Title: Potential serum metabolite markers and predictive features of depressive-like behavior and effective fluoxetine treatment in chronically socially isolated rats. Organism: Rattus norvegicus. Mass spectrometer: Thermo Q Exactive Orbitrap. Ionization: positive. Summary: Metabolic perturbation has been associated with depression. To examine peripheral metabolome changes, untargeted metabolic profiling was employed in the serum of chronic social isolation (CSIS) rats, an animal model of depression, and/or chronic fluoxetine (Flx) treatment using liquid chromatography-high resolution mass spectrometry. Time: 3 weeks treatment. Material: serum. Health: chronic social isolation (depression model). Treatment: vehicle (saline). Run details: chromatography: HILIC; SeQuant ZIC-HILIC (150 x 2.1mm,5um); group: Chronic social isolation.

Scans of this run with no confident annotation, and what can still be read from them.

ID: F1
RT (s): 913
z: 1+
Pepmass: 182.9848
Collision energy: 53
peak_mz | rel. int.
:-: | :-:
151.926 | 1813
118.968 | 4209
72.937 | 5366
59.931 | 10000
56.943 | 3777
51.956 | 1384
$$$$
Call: Reads as inorganic or metal-containing ion. Estimated probability 0.80.

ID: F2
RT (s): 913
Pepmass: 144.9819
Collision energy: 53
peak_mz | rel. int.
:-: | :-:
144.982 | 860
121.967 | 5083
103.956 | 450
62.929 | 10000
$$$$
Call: Reads as inorganic or metal-containing ion. Estimated probability 0.80.

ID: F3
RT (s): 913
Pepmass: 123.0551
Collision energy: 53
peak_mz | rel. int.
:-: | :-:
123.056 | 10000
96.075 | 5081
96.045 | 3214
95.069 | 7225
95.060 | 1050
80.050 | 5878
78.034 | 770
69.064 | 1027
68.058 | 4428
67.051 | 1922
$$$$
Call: Composition C6H7N2O+; not identified further. The spectrum may be mixed.

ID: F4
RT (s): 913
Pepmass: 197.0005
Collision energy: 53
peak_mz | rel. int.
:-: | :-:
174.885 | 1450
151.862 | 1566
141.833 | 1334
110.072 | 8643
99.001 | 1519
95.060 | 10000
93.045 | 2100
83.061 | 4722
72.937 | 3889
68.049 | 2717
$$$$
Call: Not annotated. The spectrum may be mixed.

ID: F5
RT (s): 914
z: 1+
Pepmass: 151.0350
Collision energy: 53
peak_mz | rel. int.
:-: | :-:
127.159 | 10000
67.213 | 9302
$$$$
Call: Likely magnesium adduct ion: MgC5H7N2O2+. This scan alone may not settle the call. Estimated probability 0.79.

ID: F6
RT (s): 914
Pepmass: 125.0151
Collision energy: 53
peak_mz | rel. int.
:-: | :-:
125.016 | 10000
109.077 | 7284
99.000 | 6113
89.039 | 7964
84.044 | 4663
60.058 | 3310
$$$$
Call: Best ion formula, uncertain: C7H6Cl+. May be an in-source fragment.

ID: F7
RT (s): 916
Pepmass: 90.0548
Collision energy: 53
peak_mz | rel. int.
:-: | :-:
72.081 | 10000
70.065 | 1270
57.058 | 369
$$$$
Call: Composition C3H8NO2+; not identified further. Much of the strong signal is not assigned to this ion.

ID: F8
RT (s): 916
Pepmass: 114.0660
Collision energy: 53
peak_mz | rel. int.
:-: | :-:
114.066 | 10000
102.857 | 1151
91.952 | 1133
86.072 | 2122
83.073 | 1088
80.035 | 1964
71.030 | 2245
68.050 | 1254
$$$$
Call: Ion C4H8N3O+, likely [M+H]+ of C4H7N3O; structure open.

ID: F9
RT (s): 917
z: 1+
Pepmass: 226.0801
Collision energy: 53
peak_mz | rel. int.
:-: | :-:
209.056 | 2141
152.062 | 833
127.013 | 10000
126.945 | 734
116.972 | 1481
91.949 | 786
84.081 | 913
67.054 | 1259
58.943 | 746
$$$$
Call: Composition C12H15ClNO+; not identified further. What was isolated is the M+2 isotope of that ion.

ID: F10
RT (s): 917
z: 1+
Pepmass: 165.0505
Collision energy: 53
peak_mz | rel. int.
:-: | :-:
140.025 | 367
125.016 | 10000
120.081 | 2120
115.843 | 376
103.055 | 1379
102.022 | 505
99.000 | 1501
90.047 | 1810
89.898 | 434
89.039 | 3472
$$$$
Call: Not annotated.

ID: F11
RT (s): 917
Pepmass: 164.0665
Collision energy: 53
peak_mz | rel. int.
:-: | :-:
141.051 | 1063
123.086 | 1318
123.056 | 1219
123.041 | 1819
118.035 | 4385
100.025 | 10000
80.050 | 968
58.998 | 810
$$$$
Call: Likely magnesium adduct ion: MgC6H10N3O+. Estimated probability 0.64.

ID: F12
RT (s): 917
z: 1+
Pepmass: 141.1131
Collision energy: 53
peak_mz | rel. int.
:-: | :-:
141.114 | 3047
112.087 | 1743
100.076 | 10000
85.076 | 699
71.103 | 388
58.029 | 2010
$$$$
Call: Best ion formula, uncertain: C6H13N4+. Much of the strong signal is not assigned to this ion.

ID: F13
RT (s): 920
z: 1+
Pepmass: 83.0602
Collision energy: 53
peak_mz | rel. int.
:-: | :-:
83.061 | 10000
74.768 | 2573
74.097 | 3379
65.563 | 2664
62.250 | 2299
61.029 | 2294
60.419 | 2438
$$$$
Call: Ion C4H7N2+, likely [M+H]+ of C4H6N2; structure open. Much of the strong signal is not assigned to this ion.

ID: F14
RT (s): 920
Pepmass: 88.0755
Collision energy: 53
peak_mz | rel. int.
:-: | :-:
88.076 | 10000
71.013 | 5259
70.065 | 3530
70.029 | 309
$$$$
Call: Ion C4H10NO+, likely [M+H]+ of C4H9NO; structure open.

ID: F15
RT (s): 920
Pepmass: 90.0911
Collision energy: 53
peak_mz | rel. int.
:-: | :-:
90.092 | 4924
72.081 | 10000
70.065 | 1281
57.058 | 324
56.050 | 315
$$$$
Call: [M+H]+ of C4H11NO; best candidate, uncertain: Dimethylethanolamine, CN(C)CCO. Class: Organonitrogen compounds. Estimated probability 0.58. The spectrum may be mixed.
Chance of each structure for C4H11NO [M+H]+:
  Dimethylethanolamine, CN(C)CCO 58%
  not listed 42%
Fragment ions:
  m/z 90.092 C4H12NO+ precursor
  m/z 72.081 C4H10N+

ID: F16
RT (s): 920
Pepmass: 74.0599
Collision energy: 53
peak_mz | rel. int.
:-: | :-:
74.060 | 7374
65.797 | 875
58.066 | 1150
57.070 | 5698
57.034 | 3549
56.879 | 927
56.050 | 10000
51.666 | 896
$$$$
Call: [M+H]+ of C3H7NO; best candidate, uncertain: Aminoacetone, CC(=O)CN. Estimated probability 0.50. The spectrum may be mixed.
Chance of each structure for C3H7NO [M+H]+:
  Aminoacetone, CC(=O)CN 50%
  not listed 50%
Fragment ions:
  m/z 74.060 C3H8NO+ precursor
  m/z 57.034 C3H5O+
  m/z 56.050 C3H6N+

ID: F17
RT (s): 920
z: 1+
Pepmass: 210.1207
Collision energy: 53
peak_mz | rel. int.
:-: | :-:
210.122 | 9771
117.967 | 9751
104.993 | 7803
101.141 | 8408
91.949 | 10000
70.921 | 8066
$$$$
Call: Composition C8H17N3NaO2+; not identified further. This ion alone may not settle the call. Much of the strong signal is not assigned to this ion.

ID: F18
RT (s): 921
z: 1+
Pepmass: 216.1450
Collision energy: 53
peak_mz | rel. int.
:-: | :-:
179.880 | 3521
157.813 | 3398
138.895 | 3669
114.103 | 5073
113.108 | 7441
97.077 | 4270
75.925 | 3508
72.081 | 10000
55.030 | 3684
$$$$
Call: Ion C8H18N5O2+, likely [M+H]+ of C8H17N5O2; structure open. Estimated probability 0.84.
Fragment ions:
  m/z 114.103 C5H12N3+
  m/z 113.108 C6H13N2+
  m/z 97.077 C5H9N2+
  m/z 72.081 C4H10N+
  m/z 55.030 C2H3N2+

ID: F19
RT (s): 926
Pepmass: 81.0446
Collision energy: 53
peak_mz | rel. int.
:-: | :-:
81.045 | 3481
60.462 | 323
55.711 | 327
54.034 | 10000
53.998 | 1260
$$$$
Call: Ion C4H5N2+, likely [M+H]+ of C4H4N2; structure open. Estimated probability 0.88.
Chance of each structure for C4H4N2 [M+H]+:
  Pyrimidine, c1cncnc1 29%
  Pyridazine, c1ccnnc1 7%
  Pyrazine, c1cnccn1 7%
  not listed 57%
Fragment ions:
  m/z 81.045 C4H5N2+ precursor
  m/z 54.034 C3H4N+

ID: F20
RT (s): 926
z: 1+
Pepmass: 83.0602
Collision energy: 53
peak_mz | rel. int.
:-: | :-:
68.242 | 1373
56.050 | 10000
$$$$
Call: Ion C4H7N2+, likely [M+H]+ of C4H6N2; structure open. This scan alone may not settle the call. Estimated probability 0.72.
Chance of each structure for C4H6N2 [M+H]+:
  Fomepizole, Cc1cn[nH]c1 37%
  1-Methylimidazole, Cn1ccnc1 12%
  4-methylimidazole, Cc1cnc[nH]1 5%
  not listed 46%
Fragment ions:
  m/z 56.050 C3H6N+

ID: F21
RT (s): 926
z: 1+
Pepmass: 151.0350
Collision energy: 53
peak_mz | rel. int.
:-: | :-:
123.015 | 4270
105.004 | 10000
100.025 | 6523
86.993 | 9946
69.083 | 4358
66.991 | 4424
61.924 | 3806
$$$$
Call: Likely magnesium adduct ion: MgC5H7N2O2+. This scan alone may not settle the call. Estimated probability 0.82.

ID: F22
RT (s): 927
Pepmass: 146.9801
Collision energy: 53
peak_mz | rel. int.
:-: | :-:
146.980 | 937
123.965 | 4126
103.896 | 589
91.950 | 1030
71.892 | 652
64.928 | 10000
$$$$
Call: Reads as inorganic or metal-containing ion. Estimated probability 0.65.

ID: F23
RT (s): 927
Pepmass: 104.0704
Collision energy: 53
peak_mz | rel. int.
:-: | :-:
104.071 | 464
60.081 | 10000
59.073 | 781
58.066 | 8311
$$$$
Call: Ion C4H10NO2+, likely [M+H]+ of C4H9NO2; structure open. Estimated probability 0.74. The spectrum may be mixed.
Fragment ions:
  m/z 104.071 C4H10NO2+ precursor
  m/z 60.081 C3H10N+
  m/z 58.066 C3H8N+

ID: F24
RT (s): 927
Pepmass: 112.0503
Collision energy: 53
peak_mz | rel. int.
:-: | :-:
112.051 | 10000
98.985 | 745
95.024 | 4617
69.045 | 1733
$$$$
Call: Ion C4H6N3O+, likely [M+H]+ of C4H5N3O; structure open. Estimated probability 0.90.
Chance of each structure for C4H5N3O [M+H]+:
  Cytosine, N=c1ccnc(O)[nH]1 41%
  Imexon, NC1=NC(=O)N2CC12 8%
  not listed 51%
Fragment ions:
  m/z 112.051 C4H6N3O+ precursor
  m/z 95.024 C4H3N2O+
  m/z 69.045 C3H5N2+

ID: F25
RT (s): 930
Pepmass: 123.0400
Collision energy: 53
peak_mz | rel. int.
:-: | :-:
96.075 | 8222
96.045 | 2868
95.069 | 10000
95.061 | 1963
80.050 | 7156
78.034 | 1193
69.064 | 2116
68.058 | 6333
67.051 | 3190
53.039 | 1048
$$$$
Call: No confident match or formula. The spectrum may be mixed.

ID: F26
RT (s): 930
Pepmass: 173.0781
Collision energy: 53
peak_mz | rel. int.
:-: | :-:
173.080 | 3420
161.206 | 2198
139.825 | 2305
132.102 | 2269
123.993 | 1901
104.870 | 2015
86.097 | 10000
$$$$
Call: No annotation.

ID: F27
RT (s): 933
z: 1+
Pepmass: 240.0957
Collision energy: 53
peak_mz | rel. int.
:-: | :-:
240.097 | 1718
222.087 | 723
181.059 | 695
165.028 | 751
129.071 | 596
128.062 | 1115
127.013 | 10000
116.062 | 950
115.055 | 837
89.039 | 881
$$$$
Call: Composition C13H17ClNO+; not identified further. What was isolated is the M+2 isotope of that ion.

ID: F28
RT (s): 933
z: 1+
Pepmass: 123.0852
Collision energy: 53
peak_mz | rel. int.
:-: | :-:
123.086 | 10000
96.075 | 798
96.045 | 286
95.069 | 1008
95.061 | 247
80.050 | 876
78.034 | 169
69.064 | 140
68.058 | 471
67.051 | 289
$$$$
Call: Mass differences fit HCN to 96.075.

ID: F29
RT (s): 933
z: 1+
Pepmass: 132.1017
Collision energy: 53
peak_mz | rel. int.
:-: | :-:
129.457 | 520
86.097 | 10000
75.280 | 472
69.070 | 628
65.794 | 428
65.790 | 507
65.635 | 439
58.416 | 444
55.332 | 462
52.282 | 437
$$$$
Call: [M+H]+ of C6H13NO2; a weak lead is Isoleucine, CCC(C)C(N)C(=O)O or something close to it. Class: Carboxylic acids and derivatives. Estimated probability 0.53.
Chance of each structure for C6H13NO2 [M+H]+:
  Isoleucine, CCC(C)C(N)C(=O)O 26%
  Leucine, CC(C)CC(N)C(=O)O 9%
  Norleucine, CCCCC(N)C(=O)O 3%
  not listed 62%
Fragment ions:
  m/z 86.097 C5H12N+
  m/z 69.070 C5H9+

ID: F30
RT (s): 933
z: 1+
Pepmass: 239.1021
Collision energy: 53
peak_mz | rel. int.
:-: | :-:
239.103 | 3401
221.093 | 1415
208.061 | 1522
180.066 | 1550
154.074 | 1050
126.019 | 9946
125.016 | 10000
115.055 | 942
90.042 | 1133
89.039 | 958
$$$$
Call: Composition C13H17ClNO+; not identified further. What was isolated is the M+1 isotope of that ion.
